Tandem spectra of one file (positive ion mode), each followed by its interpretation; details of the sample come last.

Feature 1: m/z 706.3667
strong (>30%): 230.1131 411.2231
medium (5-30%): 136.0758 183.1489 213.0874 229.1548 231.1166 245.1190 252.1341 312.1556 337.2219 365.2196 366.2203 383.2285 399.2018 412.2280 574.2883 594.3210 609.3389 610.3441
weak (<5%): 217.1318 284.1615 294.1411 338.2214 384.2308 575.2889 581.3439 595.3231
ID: Low-mass fragments fit 136.0758 C8H10NO+. Ranked ion formulas (unconfirmed): C37H53N3NaO9+ 0.10. RT = 5.9 min

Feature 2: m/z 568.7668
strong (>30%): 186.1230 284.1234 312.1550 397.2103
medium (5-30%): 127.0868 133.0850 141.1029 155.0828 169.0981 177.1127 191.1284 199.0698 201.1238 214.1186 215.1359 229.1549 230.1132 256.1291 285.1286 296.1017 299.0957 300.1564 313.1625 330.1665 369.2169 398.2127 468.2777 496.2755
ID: Low-mass fragments fit 141.1029 C7H13N2O+, 127.0868 C6H11N2O+. RT = 6.5 min

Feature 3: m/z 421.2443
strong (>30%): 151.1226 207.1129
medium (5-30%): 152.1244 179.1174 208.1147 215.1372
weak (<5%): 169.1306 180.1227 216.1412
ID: C21H33N4O5+; most likely C21H32N4O5 as [M+H]+. No structure assigned. RT = 6.4 min.
Peak assignments: 151.1226 C9H15N2+; 179.1174 C10H15N2O+; 207.1129 C11H15N2O2+

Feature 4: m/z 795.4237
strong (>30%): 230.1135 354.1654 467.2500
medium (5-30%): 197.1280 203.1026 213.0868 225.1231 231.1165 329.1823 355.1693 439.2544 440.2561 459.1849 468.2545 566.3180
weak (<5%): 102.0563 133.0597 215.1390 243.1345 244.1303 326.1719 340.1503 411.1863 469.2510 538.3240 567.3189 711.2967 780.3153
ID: C36H59N8O12+; most likely C36H58N8O12 as [M+H]+. No structure assigned. RT = 5.8 min.
Candidates for C36H58N8O12 [M+H]+, with the chance of each: CCC(C)C(NC(=O)C(CCC(=O)O)NC(=O)C(CC(C)C)NC(=O)C1CCC(=O)N1)C(=O)NC(C(=O)N1CCCC1C(=O)NC(CC(N)=O)C(=O)O)C(C)C (in silico): 0.08; CCC(C)C(NC(=O)C1CCC(=O)N1)C(=O)NC(CCC(=O)O)C(=O)NC(C(=O)NC(C(=O)N1CCCC1C(=O)NC(CC(N)=O)C(=O)O)C(C)C)C(C)CC (in silico): 0.03; not listed: 0.89
Peak assignments: 197.1280 C10H17N2O2+; 203.1026 C8H15N2O4+; 213.0868 C9H13N2O4+; 225.1231 C11H17N2O3+; 230.1135 C9H16N3O4+; 354.1654 C16H24N3O6+

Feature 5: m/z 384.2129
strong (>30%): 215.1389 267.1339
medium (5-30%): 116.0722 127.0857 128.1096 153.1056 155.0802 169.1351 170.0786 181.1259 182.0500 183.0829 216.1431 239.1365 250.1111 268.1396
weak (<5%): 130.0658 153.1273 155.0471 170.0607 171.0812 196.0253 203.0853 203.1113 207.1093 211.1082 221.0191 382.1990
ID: C18H30N3O6+; most likely C18H29N3O6 as [M+H]+. No structure assigned. A better scan would help confirm this. RT = 6.4 min.
Peak assignments: 127.0857 C6H11N2O+; 130.0658 C9H8N+; 170.0607 C11H8NO+; 211.1082 C10H15N2O3+; 215.1389 C10H19N2O3+; 250.1111 C16H14N2O+•; 267.1339 C13H19N2O4+

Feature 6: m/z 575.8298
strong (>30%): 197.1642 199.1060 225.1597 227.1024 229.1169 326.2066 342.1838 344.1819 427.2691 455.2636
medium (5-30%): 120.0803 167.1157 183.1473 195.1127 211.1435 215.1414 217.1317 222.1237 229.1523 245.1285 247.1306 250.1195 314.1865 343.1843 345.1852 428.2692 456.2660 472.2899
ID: Low-mass fragments fit 120.0803 C8H10N+. Commonly read as 120.0803 (phenylalanine immonium), though other structures fit. RT = 6.1 min

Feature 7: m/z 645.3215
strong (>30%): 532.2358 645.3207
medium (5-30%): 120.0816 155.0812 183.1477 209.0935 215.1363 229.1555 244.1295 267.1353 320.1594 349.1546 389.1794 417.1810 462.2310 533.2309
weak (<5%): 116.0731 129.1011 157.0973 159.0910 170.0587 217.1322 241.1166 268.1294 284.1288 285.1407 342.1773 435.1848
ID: Ion formula probably C29H46N6NaO9+. A better scan would help confirm this. RT = 6.0 min.
Peak assignments: 120.0816 C8H10N+; 155.0812 C7H11N2O2+; 157.0973 C7H13N2O2+; 159.0910 C10H11N2+; 209.0935 C13H14NaO+; 215.1363 C8H20N2NaO3+; 244.1295 C10H18N3O4+; 268.1294 C12H18N3O4+; 284.1288 C17H18NO3+; 285.1407 C8H21N4O7+; 349.1546 C21H21N2O3+; 462.2310 C20H33N5NaO6+; 532.2358 C23H35N5NaO8+; 533.2309 C22H34N6NaO8+; 645.3207 C29H46N6NaO9+ precursor

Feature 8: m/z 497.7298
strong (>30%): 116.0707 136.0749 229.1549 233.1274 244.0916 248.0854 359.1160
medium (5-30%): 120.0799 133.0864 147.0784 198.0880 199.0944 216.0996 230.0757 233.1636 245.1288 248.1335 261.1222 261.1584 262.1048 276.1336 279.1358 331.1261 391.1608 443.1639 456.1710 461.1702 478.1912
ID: Low-mass fragments fit 133.0864 C6H13O3+, 116.0707 C5H10NO2+. RT = 6.2 min

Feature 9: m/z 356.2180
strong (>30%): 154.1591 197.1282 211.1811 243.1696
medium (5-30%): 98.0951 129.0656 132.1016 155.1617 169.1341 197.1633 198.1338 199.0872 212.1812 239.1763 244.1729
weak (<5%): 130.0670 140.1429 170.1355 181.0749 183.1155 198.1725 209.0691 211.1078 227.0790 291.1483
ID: Ion formula probably C17H30N3O5+. RT = 5.6 min.
Peak assignments: 129.0656 C5H9N2O2+; 132.1016 C6H14NO2+; 154.1591 C10H20N+; 169.1341 C9H17N2O+; 197.1282 C10H17N2O2+; 211.1811 C12H23N2O+; 239.1763 C13H23N2O2+; 243.1696 C12H23N2O3+

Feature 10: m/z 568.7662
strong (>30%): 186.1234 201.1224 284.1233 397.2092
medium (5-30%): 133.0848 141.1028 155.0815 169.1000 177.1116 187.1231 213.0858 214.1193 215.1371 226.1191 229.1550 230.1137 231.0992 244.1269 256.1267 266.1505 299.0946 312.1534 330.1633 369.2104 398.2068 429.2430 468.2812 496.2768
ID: Low-mass fragments fit 155.0815 C7H11N2O2+, 141.1028 C7H13N2O+. RT = 6.5 min

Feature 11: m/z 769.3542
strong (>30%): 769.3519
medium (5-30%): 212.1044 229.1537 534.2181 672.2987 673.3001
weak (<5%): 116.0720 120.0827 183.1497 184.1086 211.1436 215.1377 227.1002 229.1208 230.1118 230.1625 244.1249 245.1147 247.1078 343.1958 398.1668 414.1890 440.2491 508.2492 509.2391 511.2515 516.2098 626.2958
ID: C39H50N6NaO9+; most likely C39H50N6O9 as [M+Na]+. No structure assigned. This ion alone may not settle the call. RT = 6.0 min.
Peak assignments: 183.1497 C10H19N2O+; 184.1086 C8H14N3O2+; 211.1436 C11H19N2O2+; 212.1044 C12H15NNaO+; 227.1002 C8H16N2NaO4+; 229.1208 C13H18NaO2+; 230.1118 C7H17N3NaO4+; 230.1625 C12H21N3Na+; 244.1249 C5H18N5O6+; 247.1078 C13H15N2O3+; 508.2492 C33H34NO4+; 672.2987 C34H43N5NaO8+; 769.3519 C39H50N6NaO9+ precursor

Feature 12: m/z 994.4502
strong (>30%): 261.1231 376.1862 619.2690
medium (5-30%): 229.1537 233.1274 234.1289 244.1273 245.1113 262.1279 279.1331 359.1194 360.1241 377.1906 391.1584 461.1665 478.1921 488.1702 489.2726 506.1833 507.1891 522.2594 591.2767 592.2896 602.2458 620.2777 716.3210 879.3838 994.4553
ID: Ion formula probably C47H64N9O15+. RT = 6.2 min.
Peak assignments: 233.1274 C11H15N5O+•; 261.1231 C14H17N2O3+; 279.1331 C14H19N2O4+; 376.1862 C19H26N3O5+; 879.3838 C46H53N7O11+•; 994.4553 C47H64N9O15+ precursor

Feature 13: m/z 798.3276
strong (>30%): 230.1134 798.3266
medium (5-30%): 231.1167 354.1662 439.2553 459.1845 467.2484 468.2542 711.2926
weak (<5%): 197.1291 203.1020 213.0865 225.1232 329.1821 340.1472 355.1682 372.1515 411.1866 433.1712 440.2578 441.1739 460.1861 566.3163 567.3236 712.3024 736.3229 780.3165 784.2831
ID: C35H49N7NaO13+; most likely C35H49N7O13 as [M+Na]+. No structure assigned. This ion alone may not settle the call. RT = 5.8 min.
Peak assignments: 197.1291 C10H17N2O2+; 225.1232 C11H17N2O3+; 780.3165 C35H47N7NaO12+; 798.3266 C35H49N7NaO13+ precursor

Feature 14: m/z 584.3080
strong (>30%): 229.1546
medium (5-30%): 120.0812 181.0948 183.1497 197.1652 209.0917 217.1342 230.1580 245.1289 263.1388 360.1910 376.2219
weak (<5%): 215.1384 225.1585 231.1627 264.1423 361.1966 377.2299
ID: C30H42N5O7+; most likely C30H41N5O7 as [M+H]+. No structure assigned. RT = 5.9 min.
Peak assignments: 120.0812 C8H10N+; 183.1497 C10H19N2O+; 197.1652 C11H21N2O+; 209.0917 C10H13N2O3+; 217.1342 C13H17N2O+; 229.1546 C11H21N2O3+; 245.1289 C14H17N2O2+; 263.1388 C14H19N2O3+; 360.1910 C19H26N3O4+; 376.2219 C20H30N3O4+

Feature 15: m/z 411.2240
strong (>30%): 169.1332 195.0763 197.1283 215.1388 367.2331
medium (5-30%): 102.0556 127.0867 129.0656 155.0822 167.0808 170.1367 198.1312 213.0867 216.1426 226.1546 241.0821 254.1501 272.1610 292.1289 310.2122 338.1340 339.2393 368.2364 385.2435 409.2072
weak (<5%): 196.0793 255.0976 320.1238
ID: Low-mass fragments fit 129.0656 C5H9N2O2+, 127.0867 C6H11N2O+, 102.0556 C4H8NO2+. RT = 5.5 min

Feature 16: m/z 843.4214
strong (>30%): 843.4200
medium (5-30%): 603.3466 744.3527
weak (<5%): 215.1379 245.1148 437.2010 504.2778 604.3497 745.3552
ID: C38H60N8NaO12+; most likely C38H60N8O12 as [M+Na]+. No structure assigned. This ion alone may not settle the call. RT = 5.5 min.
Peak assignments: 744.3527 C33H51N7NaO11+; 843.4200 C38H60N8NaO12+ precursor

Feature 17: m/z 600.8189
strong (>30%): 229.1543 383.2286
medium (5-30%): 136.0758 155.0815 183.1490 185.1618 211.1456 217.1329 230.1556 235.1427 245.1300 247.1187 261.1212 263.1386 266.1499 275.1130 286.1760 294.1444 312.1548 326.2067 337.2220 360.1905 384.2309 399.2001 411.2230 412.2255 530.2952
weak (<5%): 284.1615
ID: Low-mass fragments fit 155.0815 C7H11N2O2+, 136.0758 C8H10NO+. RT = 6.1 min

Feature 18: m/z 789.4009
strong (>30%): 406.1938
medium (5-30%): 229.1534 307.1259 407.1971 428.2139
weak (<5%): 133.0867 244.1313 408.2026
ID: Ion formula probably C36H58N6NaO12+. RT = 6.5 min

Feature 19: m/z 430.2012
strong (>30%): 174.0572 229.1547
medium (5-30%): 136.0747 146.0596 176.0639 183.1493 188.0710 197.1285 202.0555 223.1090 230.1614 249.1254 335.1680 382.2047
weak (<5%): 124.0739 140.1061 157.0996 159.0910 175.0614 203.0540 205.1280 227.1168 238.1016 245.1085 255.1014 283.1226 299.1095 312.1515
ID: Ion formula probably C19H32N3O6S+. RT = 6.2 min.
Peak assignments: 146.0596 C9H8NO+; 159.0910 C10H11N2+; 183.1493 C10H19N2O+; 188.0710 C11H10NO2+; 197.1285 C10H17N2O2+; 229.1547 C11H21N2O3+; 238.1016 C11H16N3OS+

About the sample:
Species: Cutibacterium acnes
MS platform: maXis
Strain: KPA171202
Material: culture XAD16 extract
Method: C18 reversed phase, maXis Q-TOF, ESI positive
Medium: BHI with XAD16
Treatment: monoculture
Setting: anaerobic
Extract: methanol-water (4:1)
Title: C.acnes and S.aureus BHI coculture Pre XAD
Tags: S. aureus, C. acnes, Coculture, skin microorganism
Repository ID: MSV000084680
